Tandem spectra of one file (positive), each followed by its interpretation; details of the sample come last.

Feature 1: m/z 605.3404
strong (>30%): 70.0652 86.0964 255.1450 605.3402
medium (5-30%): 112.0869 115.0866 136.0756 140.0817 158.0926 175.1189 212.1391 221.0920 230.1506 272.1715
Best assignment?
Best ion formula, uncertain: C28H45N8O7+. Eluted at 2.7 min.
Peaks:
  70.0652: C4H8N+
  86.0964: C5H12N+
  112.0869: C5H10N3+
  115.0866: C5H11N2O+
  136.0756: C8H10NO+
  140.0817: C6H10N3O+
  158.0926: C6H12N3O2+
  175.1189: C6H15N4O2+
  212.1391: C10H18N3O2+
  221.0920: C11H13N2O3+
  230.1506: C10H20N3O3+
  255.1450: C11H19N4O3+
  272.1715: C11H22N5O3+
  605.3402: C28H45N8O7+ precursor

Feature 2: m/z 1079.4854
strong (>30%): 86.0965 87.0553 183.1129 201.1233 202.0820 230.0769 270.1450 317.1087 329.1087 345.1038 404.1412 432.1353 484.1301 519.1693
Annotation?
Low-mass fragments fit 87.0553 C3H7N2O+, 86.0965 C5H12N+. Eluted at 2.8 min.

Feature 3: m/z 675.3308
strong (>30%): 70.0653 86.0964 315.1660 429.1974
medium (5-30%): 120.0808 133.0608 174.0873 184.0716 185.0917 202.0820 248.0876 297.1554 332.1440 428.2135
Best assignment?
Tentative formulas, best first: C27H47N8O12+ 0.11. Low-mass fragments fit 174.0873 C6H12N3O3+, 120.0808 C8H10N+, 86.0964 C5H12N+, 70.0653 C4H8N+. Eluted at 2.8 min.

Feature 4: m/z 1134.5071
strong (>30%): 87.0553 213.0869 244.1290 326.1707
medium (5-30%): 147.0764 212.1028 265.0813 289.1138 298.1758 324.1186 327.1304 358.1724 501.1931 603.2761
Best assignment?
Low-mass fragments fit 147.0764 C5H11N2O3+, 87.0553 C3H7N2O+. Eluted at 2.8 min.

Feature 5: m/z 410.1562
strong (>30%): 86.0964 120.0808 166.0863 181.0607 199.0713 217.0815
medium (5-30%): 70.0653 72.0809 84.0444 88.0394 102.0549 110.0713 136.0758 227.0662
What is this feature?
[M+H]+ of C18H23N3O8; probably Glu-Asp-Phe, NC(CCC(=O)O)C(=O)NC(CC(=O)O)C(=O)NC(Cc1ccccc1)C(=O)O or a near isomer. Class: Polypeptides. Eluted at 2.8 min.
Candidates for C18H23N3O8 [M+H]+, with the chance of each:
  Glu-Asp-Phe, NC(CCC(=O)O)C(=O)NC(CC(=O)O)C(=O)NC(Cc1ccccc1)C(=O)O: 0.71
  not listed: 0.29
Peaks:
  70.0653: C4H8N+
  72.0809: C4H10N+
  84.0444: C4H6NO+
  86.0964: C5H12N+
  88.0394: C3H6NO2+
  102.0549: C4H8NO2+
  110.0713: C5H8N3+
  120.0808: C8H10N+
  136.0758: C8H10NO+
  166.0863: C9H12NO2+
  181.0607: C8H9N2O3+
  199.0713: C8H11N2O4+
  217.0815: C8H13N2O5+
  227.0662: C9H11N2O5+

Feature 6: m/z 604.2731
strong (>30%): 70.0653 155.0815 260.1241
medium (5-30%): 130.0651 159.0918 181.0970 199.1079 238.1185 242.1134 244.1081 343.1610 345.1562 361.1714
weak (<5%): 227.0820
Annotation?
Best ion formula, uncertain: C27H38N7O9+. Another ion of the same compound would help confirm this. Eluted at 2.8 min.
Peaks:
  70.0653: C4H8N+
  130.0651: C9H8N+
  155.0815: C7H11N2O2+
  159.0918: C10H11N2+
  181.0970: C9H13N2O2+
  199.1079: C9H15N2O3+
  227.0820: C13H11N2O2+
  238.1185: C11H16N3O3+
  242.1134: C10H16N3O4+
  244.1081: C13H14N3O2+
  260.1241: C10H18N3O5+
  343.1610: C14H23N4O6+
  345.1562: C17H21N4O4+
  361.1714: C14H25N4O7+

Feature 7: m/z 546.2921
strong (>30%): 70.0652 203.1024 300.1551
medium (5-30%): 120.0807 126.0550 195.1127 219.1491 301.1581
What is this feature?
Best ion formula, uncertain: C27H40N5O7+. Another ion of the same compound would help confirm this. Eluted at 2.8 min.
Peaks:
  70.0652: C4H8N+
  120.0807: C8H10N+
  126.0550: C6H8NO2+
  195.1127: C10H15N2O2+
  203.1024: C8H15N2O4+
  219.1491: C13H19N2O+
  300.1551: C13H22N3O5+

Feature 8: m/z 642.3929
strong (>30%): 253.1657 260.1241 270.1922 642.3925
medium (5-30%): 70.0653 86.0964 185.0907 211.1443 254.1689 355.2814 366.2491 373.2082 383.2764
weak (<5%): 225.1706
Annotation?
Low-mass fragments fit 86.0964 C5H12N+, 70.0653 C4H8N+. Eluted at 2.8 min.

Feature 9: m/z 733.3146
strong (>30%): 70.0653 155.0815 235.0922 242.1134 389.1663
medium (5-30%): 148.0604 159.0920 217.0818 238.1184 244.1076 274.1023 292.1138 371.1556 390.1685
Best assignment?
Low-mass fragments fit 159.0920 C10H11N2+, 155.0815 C7H11N2O2+, 148.0604 C5H10NO4+, 70.0653 C4H8N+. Eluted at 2.8 min.

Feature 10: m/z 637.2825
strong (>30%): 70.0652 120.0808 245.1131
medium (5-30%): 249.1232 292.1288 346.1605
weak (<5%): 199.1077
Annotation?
Likely formula C28H40N6O11 ([M+H]+, ion C28H41N6O11+). Eluted at 2.8 min.
Candidates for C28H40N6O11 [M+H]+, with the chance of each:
  CC(O)C(NC(=O)C(Cc1ccccc1)NC(=O)CNC(=O)C(N)CO)C(=O)NC(CCC(=O)O)C(=O)N1CCCC1C(=O)O (in silico): 0.11
  not listed: 0.89
Peaks:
  70.0652: C4H8N+
  120.0808: C8H10N+
  199.1077: C9H15N2O3+
  245.1131: C10H17N2O5+
  249.1232: C13H17N2O3+
  292.1288: C14H18N3O4+
  346.1605: C14H24N3O7+

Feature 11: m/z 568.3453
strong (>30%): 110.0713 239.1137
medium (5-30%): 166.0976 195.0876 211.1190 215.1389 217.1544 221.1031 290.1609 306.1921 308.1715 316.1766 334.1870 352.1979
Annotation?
Best ion formula, uncertain: C26H46N7O7+. Eluted at 2.8 min.
Candidates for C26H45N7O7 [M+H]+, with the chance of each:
  CCC(C)C(NC(=O)C(NC(=O)C(NC(=O)C(NC(=O)C(N)Cc1cnc[nH]1)C(C)O)C(C)C)C(C)C)C(=O)O (in silico): 0.09
  CC(C)CC(NC(=O)C(NC(=O)C(Cc1cnc[nH]1)NC(=O)C(N)C(C)O)C(C)C)C(=O)NC(C(=O)O)C(C)C (in silico): 0.04
  CCC(C)C(NC(=O)C(N)C(C)C)C(=O)NC(C(=O)NC(Cc1cnc[nH]1)C(=O)NC(C(=O)O)C(C)C)C(C)O (in silico): 0.03
  CC(C)CC(NC(=O)C(N)C(C)C)C(=O)NC(C(=O)NC(Cc1cnc[nH]1)C(=O)NC(C(=O)O)C(C)O)C(C)C (in silico): 0.03
  not listed: 0.81
Peaks:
  110.0713: C5H8N3+
  166.0976: C8H12N3O+
  195.0876: C8H11N4O2+
  211.1190: C9H15N4O2+
  215.1389: C10H19N2O3+
  217.1544: C10H21N2O3+
  221.1031: C10H13N4O2+
  239.1137: C10H15N4O3+
  290.1609: C14H20N5O2+
  308.1715: C14H22N5O3+
  316.1766: C16H22N5O2+
  352.1979: C16H26N5O4+

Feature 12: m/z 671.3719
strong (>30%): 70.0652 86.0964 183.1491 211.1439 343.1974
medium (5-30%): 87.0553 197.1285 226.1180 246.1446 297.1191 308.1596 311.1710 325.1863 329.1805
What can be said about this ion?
Best ion formula, uncertain: C29H51N8O10+. Eluted at 2.8 min.
Peaks:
  70.0652: C4H8N+
  86.0964: C5H12N+
  87.0553: C3H7N2O+
  183.1491: C10H19N2O+
  197.1285: C10H17N2O2+
  211.1439: C11H19N2O2+
  226.1180: C10H16N3O3+
  246.1446: C10H20N3O4+
  297.1191: C12H17N4O5+
  308.1596: C15H22N3O4+
  329.1805: C13H29O9+
  343.1974: C15H27N4O5+

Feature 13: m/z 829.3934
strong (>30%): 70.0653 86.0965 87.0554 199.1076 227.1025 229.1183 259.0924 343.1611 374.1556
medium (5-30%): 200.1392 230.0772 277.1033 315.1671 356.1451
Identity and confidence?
Low-mass fragments fit 87.0554 C3H7N2O+, 86.0965 C5H12N+, 70.0653 C4H8N+. Eluted at 2.9 min.

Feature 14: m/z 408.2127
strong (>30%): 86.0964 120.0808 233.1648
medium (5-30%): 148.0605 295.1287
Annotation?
Likely formula C20H29N3O6 ([M+H]+, ion C20H30N3O6+). Eluted at 2.9 min.
Candidates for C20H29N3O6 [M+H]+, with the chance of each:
  Leu-Phe-Glu, CC(C)CC(N)C(=O)NC(Cc1ccccc1)C(=O)NC(CCC(=O)O)C(=O)O: 0.28
  Ile-Phe-Glu, CCC(C)C(N)C(=O)NC(Cc1ccccc1)C(=O)NC(CCC(=O)O)C(=O)O: 0.17
  not listed: 0.55
Peaks:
  86.0964: C5H12N+
  120.0808: C8H10N+
  148.0605: C5H10NO4+
  233.1648: C14H21N2O+
  295.1287: C14H19N2O5+

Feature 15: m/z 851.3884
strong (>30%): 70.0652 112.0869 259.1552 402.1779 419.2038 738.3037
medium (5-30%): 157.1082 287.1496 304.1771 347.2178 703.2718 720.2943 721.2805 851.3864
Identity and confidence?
Low-mass fragments fit 157.1082 C6H13N4O+, 112.0869 C5H10N3+, 70.0652 C4H8N+. Eluted at 2.9 min.

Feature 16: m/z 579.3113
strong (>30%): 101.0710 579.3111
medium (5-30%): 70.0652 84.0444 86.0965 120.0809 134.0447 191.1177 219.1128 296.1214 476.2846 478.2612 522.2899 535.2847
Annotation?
Low-mass fragments fit 120.0809 C8H10N+, 101.0710 C4H9N2O+, 86.0965 C5H12N+, 84.0444 C4H6NO+, 70.0652 C4H8N+. Eluted at 2.9 min.

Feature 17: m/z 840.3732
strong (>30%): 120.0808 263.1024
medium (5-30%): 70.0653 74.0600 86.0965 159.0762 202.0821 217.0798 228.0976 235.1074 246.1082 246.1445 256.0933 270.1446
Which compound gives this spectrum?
Low-mass fragments fit 159.0762 C6H11N2O3+, 120.0808 C8H10N+, 86.0965 C5H12N+, 74.0600 C3H8NO+, 70.0653 C4H8N+. Eluted at 2.9 min.

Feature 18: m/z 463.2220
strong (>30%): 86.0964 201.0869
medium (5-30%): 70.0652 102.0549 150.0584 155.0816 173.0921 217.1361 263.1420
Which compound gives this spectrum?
Likely formula C19H34N4O7S ([M+H]+, ion C19H35N4O7S+). Eluted at 2.9 min.
Peaks:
  70.0652: C4H8N+
  86.0964: C5H12N+
  102.0549: C4H8NO2+
  150.0584: C5H12NO2S+
  155.0816: C7H11N2O2+
  173.0921: C7H13N2O3+
  201.0869: C8H13N2O4+
  217.1361: C10H21N2OS+
  263.1420: C11H23N2O3S+

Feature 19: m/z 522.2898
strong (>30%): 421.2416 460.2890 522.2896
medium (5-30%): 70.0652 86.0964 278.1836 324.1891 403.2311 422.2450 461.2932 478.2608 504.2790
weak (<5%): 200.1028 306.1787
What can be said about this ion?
Best ion formula, uncertain: C23H41N5NaO7+. Eluted at 2.9 min.
Candidates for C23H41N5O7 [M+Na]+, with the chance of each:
  CC(C)C(NC(=O)C(N)C(C)O)C(=O)N1CCCC1C(=O)N(C)CC(=O)N(C)C(C(=O)O)C(C)C: 0.10
  CCC(C)C(N)C(=O)NCC(=O)NC(CC(C)C)C(=O)N1CCCC1C(=O)NC(C(=O)O)C(C)O (in silico): 0.04
  not listed: 0.86
Peaks:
  70.0652: C4H8N+
  86.0964: C5H12N+
  200.1028: C8H14N3O3+
  278.1836: C13H25N3NaO2+
  306.1787: C14H25N3NaO3+
  324.1891: C14H27N3NaO4+
  403.2311: C19H32N4NaO4+
  421.2416: C19H34N4NaO5+
  460.2890: C22H39N5NaO4+ (CH2O3 lost)
  504.2790: C23H39N5NaO6+ (H2O lost)
  522.2896: C23H41N5NaO7+ precursor

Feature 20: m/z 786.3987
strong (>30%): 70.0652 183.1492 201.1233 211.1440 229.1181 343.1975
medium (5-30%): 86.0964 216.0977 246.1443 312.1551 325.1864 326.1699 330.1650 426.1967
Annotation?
Best ion formula, uncertain: C33H56N9O13+. Eluted at 3.0 min.
Peaks:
  70.0652: C4H8N+
  86.0964: C5H12N+
  183.1492: C10H19N2O+
  201.1233: C9H17N2O3+
  211.1440: C11H19N2O2+
  216.0977: C8H14N3O4+
  229.1181: C10H17N2O4+
  246.1443: C10H20N3O4+
  312.1551: C14H22N3O5+
  326.1699: C13H22N6O4+•
  343.1975: C15H27N4O5+

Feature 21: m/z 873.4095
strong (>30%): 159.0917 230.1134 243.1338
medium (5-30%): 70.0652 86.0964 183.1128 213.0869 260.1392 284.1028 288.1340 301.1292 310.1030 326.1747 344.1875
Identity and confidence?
Low-mass fragments fit 159.0917 C10H11N2+, 86.0964 C5H12N+, 70.0652 C4H8N+. Eluted at 3.0 min.

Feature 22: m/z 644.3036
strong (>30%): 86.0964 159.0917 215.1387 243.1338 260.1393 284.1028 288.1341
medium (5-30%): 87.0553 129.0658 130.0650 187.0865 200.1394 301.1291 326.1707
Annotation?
Best ion formula, uncertain: C30H42N7O9+. Eluted at 3.0 min.
Peaks:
  86.0964: C5H12N+
  87.0553: C3H7N2O+
  129.0658: C5H9N2O2+
  130.0650: C9H8N+
  159.0917: C10H11N2+
  187.0865: C11H11N2O+
  200.1394: C9H18N3O2+
  215.1387: C10H19N2O3+
  243.1338: C11H19N2O4+
  260.1393: C14H18N3O2+
  284.1028: C15H14N3O3+
  288.1341: C15H18N3O3+
  326.1707: C15H24N3O5+

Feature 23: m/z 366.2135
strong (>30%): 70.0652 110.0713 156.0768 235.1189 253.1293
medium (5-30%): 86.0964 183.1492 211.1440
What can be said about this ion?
Tentatively CC(C)CC(N)C(=O)N1CCCC1C(=O)NC(Cc1cnc[nH]1)C(=O)O or a related isomer (C17H27N5O4, [M+H]+). Eluted at 3.0 min.
Candidates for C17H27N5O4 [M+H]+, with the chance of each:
  CC(C)CC(N)C(=O)N1CCCC1C(=O)NC(Cc1cnc[nH]1)C(=O)O: 0.30
  CCC(C)C(N)C(=O)N1CCCC1C(=O)NC(Cc1cnc[nH]1)C(=O)O: 0.06
  not listed: 0.64
Peaks:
  70.0652: C4H8N+
  86.0964: C5H12N+
  110.0713: C5H8N3+
  156.0768: C6H10N3O2+
  183.1492: C10H19N2O+
  211.1440: C11H19N2O2+
  235.1189: C11H15N4O2+
  253.1293: C11H17N4O3+

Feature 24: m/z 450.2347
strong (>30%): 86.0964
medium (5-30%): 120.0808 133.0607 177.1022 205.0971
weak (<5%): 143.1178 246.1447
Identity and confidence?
Tentatively CC(C)CC(NC(=O)C(Cc1ccccc1)NC(=O)CN)C(=O)NCC(=O)NCC(=O)O or a related isomer (C21H31N5O6, [M+H]+). Eluted at 3.0 min.
Peaks:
  86.0964: C5H12N+
  120.0808: C8H10N+
  133.0607: C4H9N2O3+
  143.1178: C7H15N2O+
  177.1022: C10H13N2O+
  205.0971: C11H13N2O2+
  246.1447: C10H20N3O4+

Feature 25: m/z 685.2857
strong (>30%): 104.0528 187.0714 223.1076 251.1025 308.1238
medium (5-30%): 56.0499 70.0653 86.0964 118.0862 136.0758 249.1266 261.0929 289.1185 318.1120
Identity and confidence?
Low-mass fragments fit 136.0758 C8H10NO+, 118.0862 C5H12NO2+, 86.0964 C5H12N+, 70.0653 C4H8N+, 56.0499 C3H6N+. Eluted at 3.0 min.

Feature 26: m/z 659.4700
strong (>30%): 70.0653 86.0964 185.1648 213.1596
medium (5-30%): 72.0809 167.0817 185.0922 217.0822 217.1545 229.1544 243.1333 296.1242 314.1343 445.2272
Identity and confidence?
Best ion formula, uncertain: C32H63N6O8+. Eluted at 3.1 min.
Peaks:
  70.0653: C4H8N+
  72.0809: C4H10N+
  86.0964: C5H12N+
  167.0817: C8H11N2O2+
  185.0922: C8H13N2O3+
  185.1648: C10H21N2O+
  213.1596: C11H21N2O2+
  217.0822: C8H13N2O5+
  217.1545: C10H21N2O3+
  229.1544: C11H21N2O3+
  243.1333: C11H19N2O4+
  296.1242: C13H18N3O5+
  314.1343: C13H20N3O6+

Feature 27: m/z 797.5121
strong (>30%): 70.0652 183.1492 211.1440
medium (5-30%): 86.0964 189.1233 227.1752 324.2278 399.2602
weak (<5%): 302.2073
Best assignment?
Low-mass fragments fit 86.0964 C5H12N+, 70.0652 C4H8N+. Eluted at 3.1 min.

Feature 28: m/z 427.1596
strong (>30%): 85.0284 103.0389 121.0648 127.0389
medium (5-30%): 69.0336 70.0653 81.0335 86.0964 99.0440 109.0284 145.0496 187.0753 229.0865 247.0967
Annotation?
Low-mass fragments fit 145.0496 C6H9O4+, 127.0389 C6H7O3+, 121.0648 C8H9O+, 109.0284 C6H5O2+, 103.0389 C4H7O3+, 99.0440 C5H7O2+, 86.0964 C5H12N+, 85.0284 C4H5O2+, 81.0335 C5H5O+, 70.0653 C4H8N+, 69.0336 C4H5O+. Eluted at 3.1 min.

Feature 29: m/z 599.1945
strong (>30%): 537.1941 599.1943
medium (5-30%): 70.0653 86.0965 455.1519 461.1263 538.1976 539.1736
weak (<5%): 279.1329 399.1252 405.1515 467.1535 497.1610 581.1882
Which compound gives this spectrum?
Mass differences fit C2H4O2 to 539.1736. Low-mass fragments fit 86.0965 C5H12N+, 70.0653 C4H8N+. Eluted at 3.1 min.

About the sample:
Source given for the study: Mammalia
Acquired on: Q Exactive
Preparation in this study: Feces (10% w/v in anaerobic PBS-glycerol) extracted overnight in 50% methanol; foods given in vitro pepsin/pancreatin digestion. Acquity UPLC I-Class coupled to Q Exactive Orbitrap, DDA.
Material: in vitro digested food
Extract: 50% methanol
Method: LC-MS/MS, Q Exactive, DDA
Project: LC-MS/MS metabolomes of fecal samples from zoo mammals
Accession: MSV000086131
